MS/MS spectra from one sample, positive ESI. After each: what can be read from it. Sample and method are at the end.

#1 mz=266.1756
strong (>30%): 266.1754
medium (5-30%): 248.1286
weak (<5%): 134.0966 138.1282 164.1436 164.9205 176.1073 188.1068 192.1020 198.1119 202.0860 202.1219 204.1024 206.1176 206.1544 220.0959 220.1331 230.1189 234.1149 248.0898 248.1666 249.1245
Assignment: The ion is C15H24NO3+. A better scan would help confirm this. RT 43 s.

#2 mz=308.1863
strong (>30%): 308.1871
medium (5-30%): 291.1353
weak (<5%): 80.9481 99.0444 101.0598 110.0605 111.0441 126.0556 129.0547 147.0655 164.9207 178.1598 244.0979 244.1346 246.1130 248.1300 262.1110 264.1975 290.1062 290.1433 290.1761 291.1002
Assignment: The ion is C17H26NO4+. A better scan would help confirm this. RT 45 s.
Annotated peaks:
308.1871 precursor
290.1761 C17H24NO3+
246.1130 C14H16NO3+
178.1598 C12H20N+
147.0655 C6H11O4+
126.0556 C6H8NO2+
111.0441 C6H7O2+
110.0605 C6H8NO+
101.0598 C5H9O2+
99.0444 C5H7O2+

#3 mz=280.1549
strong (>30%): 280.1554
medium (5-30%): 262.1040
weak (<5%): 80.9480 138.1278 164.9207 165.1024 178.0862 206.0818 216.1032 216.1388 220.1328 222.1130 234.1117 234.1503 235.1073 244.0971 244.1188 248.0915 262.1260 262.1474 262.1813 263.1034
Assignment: The ion is C15H22NO4+. A better scan would help confirm this. RT 45 s.

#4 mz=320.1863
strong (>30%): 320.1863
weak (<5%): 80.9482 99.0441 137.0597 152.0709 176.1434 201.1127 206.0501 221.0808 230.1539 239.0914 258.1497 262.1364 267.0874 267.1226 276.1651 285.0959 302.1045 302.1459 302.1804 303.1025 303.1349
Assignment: Ion formula probably C18H26NO4+. A better scan would help confirm this. RT 45 s.

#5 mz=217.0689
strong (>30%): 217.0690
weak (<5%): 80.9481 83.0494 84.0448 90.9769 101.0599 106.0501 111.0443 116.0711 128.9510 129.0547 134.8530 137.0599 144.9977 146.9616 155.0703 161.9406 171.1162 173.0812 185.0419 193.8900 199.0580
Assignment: Ion formula probably C7H14NaO6+. A better scan would help confirm this. RT 46 s.

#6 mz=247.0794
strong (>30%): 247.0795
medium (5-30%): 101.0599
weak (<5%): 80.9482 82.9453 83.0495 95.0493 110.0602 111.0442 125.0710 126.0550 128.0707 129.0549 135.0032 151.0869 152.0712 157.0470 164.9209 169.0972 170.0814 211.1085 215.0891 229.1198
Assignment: Ion formula probably C8H16NaO7+. A better scan would help confirm this. RT 47 s.

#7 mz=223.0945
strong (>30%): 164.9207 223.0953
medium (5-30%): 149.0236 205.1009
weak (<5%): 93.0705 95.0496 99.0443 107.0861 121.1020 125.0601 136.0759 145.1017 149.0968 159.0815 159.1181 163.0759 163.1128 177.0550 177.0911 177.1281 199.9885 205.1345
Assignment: Ion formula probably C10H16NaO4+. The call may need more than this one scan. Some main peaks are unassigned, so the spectrum may be mixed. RT 49 s.

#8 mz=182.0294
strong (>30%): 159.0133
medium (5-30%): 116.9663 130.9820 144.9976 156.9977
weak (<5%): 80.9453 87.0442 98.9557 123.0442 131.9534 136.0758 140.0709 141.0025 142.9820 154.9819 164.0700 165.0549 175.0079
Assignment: Reads as inorganic or metal-containing ion. A better scan would help confirm this. RT 50 s.

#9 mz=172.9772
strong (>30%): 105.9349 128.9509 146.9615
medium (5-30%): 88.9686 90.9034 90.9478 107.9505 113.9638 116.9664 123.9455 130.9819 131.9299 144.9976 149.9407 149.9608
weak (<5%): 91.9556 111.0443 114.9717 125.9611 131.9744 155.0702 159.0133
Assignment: Reads as inorganic or metal-containing ion. RT 52 s.

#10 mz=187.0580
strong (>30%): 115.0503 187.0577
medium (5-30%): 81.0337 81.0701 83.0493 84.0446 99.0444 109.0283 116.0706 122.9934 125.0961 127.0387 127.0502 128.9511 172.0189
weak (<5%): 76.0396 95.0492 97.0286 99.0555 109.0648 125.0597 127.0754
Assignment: The ion is C6H12NaO5+. A better scan would help confirm this. RT 53 s.

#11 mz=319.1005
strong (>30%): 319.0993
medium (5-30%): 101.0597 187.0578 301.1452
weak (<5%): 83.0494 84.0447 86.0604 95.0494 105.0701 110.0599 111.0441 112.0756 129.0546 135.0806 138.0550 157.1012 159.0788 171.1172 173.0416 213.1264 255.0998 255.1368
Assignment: Ion formula probably C11H20NaO9+. A better scan would help confirm this. RT 55 s.

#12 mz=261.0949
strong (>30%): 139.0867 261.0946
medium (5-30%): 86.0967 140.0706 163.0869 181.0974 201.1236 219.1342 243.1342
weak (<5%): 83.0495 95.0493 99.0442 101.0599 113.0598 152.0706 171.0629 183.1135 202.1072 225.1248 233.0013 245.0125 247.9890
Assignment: Fragments with one fitting formula: 152.0706 C8H10NO2+, 140.0706 C7H10NO2+, 139.0867 C7H11N2O+, 101.0599 C5H9O2+, 99.0442 C5H7O2+, 95.0493 C6H7O+, 86.0967 C5H12N+, 83.0495 C5H7O+. Often a marker: 86.0967 (leucine or isoleucine immonium); isomers are possible. Formula: undetermined. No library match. RT 56 s.

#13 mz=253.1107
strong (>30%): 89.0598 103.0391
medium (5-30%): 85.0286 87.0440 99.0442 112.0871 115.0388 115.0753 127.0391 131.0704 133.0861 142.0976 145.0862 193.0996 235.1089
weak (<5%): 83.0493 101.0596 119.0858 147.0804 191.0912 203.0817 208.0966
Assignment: Fragments with one fitting formula: 145.0862 C7H13O3+, 142.0976 C6H12N3O+, 133.0861 C6H13O3+, 131.0704 C6H11O3+, 115.0753 C6H11O2+, 112.0871 C5H10N3+, 103.0391 C4H7O3+, 89.0598 C4H9O2+, 87.0440 C4H7O2+. Often a marker: 89.0598 (polyethylene glycol unit); isomers are possible. Formula: undetermined. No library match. RT 57 s.

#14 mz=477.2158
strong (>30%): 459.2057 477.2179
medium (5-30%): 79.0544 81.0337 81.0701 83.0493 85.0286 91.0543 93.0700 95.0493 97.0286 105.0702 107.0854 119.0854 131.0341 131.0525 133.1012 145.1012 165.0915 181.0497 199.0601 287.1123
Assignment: Precursor loses H2O to 459.2057. Fragments with one fitting formula: 165.0915 C10H13O2+, 145.1012 C11H13+, 133.1012 C10H13+, 131.0341 C5H7O4+, 119.0854 C9H11+, 107.0854 C8H11+, 105.0702 C8H9+, 97.0286 C5H5O2+, 95.0493 C6H7O+, 93.0700 C7H9+, 91.0543 C7H7+, 85.0286 C4H5O2+, 83.0493 C5H7O+, 81.0701 C6H9+, 81.0337 C5H5O+, 79.0544 C6H7+. Often a marker: 91.0543 (benzyl or tropylium); isomers are possible. Formula: undetermined. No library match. RT 58 s.

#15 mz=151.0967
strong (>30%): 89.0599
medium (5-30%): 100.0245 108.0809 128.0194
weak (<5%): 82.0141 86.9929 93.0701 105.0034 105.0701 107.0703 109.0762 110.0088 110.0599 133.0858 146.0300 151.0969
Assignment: [M+H]+ of C6H14O4, probably Triethylene glycol, OCCOCCOCCO. Likely class: Organooxygen compounds. RT 58 s.
Ranked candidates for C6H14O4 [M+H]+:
Triethylene glycol, OCCOCCOCCO: 0.80
not listed: 0.20
Annotated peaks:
151.0969 precursor
89.0599 C4H9O2+

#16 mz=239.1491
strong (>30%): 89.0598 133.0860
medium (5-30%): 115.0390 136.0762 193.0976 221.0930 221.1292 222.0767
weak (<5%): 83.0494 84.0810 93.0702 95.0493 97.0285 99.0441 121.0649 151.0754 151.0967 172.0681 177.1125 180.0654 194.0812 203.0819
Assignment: Fragments with one fitting formula: 136.0762 C8H10NO+, 133.0860 C6H13O3+, 89.0598 C4H9O2+. Often a marker: 133.0860 (polyethylene glycol unit), 89.0598 (polyethylene glycol unit); isomers are possible. Tentative formulas, best first: C10H23O6+ (56% of fragment height). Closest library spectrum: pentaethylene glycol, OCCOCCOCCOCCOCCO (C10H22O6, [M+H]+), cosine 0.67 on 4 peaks; too weak to name it. RT 60 s.

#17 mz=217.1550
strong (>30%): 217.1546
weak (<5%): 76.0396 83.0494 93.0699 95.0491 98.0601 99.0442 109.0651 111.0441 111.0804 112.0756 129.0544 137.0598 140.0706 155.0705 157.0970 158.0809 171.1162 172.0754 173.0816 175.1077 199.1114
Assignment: Likely formula C10H20N2O3 ([M+H]+, ion C10H21N2O3+). A better scan would help confirm this. RT 60 s.
Ranked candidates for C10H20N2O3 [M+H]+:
4-(6-aminohexylamino)-4-oxobutanoic acid, NCCCCCCNC(=O)CCC(=O)O (in silico): 0.12
not listed: 0.88
Annotated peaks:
217.1546 precursor
175.1077 C7H15N2O3+
158.0809 C7H12NO3+
157.0970 C7H13N2O2+
140.0706 C7H10NO2+
112.0756 C6H10NO+
111.0804 C7H11O+
111.0441 C6H7O2+
109.0651 C7H9O+
99.0442 C5H7O2+
98.0601 C5H8NO+
95.0491 C6H7O+
93.0699 C7H9+
83.0494 C5H7O+
76.0396 C2H6NO2+

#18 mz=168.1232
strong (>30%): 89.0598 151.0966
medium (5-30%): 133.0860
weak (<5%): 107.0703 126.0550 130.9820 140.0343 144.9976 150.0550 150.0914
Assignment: [M+NH4]+ of C6H14O4, probably Triethylene glycol, OCCOCCOCCO. RT 61 s.
Ranked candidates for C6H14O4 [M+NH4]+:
Triethylene glycol, OCCOCCOCCO: 0.81
not listed: 0.19
Annotated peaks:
151.0966 C6H15O4+
133.0860 C6H13O3+
107.0703 C4H11O3+
89.0598 C4H9O2+

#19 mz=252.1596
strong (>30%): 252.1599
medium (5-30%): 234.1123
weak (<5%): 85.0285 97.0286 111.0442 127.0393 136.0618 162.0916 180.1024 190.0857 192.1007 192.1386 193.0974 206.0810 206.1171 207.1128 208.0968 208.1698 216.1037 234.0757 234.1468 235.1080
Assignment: Ion formula probably C14H22NO3+. RT 62 s.

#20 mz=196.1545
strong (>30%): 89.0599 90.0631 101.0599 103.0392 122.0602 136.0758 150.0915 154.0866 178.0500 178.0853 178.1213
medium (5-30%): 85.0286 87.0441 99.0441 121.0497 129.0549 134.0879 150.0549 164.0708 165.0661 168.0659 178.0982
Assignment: Ion formula probably C8H22NO4+. RT 63 s.

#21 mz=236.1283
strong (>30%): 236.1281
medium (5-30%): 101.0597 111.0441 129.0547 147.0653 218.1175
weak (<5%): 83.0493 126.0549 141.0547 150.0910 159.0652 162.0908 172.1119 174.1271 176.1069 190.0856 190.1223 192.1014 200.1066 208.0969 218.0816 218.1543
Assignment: Likely formula C13H17NO3 ([M+H]+, ion C13H18NO3+). RT 65 s.
Annotated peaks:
236.1281 precursor
218.1175 C13H16NO2+
208.0969 C11H14NO3+
200.1066 C13H14NO+
192.1014 C11H14NO2+
190.1223 C12H16NO+
190.0856 C11H12NO2+
176.1069 C11H14NO+
174.1271 C12H16N+
172.1119 C12H14N+
162.0908 C10H12NO+
150.0910 C9H12NO+
141.0547 C7H9O3+
126.0549 C6H8NO2+
111.0441 C6H7O2+
101.0597 C5H9O2+
83.0493 C5H7O+

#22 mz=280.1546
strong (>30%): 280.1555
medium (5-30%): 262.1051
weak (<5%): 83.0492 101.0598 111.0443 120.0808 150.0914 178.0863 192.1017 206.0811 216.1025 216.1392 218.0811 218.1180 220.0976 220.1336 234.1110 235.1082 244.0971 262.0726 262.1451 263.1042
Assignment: Ion formula probably C15H22NO4+. A better scan would help confirm this. RT 66 s.
Annotated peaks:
280.1555 precursor
220.1336 C13H18NO2+
220.0976 C12H14NO3+
218.1180 C13H16NO2+
218.0811 C12H12NO3+
216.1392 C14H18NO+
216.1025 C13H14NO2+
206.0811 C11H12NO3+
192.1017 C11H14NO2+
178.0863 C10H12NO2+
150.0914 C9H12NO+
120.0808 C8H10N+
111.0443 C6H7O2+
101.0598 C5H9O2+
83.0492 C5H7O+

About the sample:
Source given for the study: environmental samples
MS platform: Q Exactive
Study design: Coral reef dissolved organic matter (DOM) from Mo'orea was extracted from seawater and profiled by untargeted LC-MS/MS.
Setting: coral reef, Mo'orea
Material: seawater DOM (PPL extract)
Method: Q Exactive LC-MS/MS, PPL extract
Dataset: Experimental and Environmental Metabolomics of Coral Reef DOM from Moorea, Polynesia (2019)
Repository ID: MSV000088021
